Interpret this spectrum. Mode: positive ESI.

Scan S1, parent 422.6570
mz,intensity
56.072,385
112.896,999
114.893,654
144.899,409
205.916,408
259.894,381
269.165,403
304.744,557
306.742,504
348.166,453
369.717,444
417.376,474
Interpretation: Reads as inorganic or metal-containing ion. Observed at 98 s. Collision energy 21.

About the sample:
Organism: Homo sapiens; human cytomegalovirus
Mass spectrometer: Thermo Orbitrap Exploris 240
Study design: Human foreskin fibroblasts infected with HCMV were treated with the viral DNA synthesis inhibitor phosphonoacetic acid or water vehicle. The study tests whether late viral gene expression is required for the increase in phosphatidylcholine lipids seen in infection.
Run details: strain: primary human foreskin fibroblasts (HFF); treatment: HCMV infection with phosphonoacetic acid; method: positive mode, reversed phase C18; material: cultured primary fibroblast cells; time: 72 hours post infection; dose: 100 ug/mL
Dataset: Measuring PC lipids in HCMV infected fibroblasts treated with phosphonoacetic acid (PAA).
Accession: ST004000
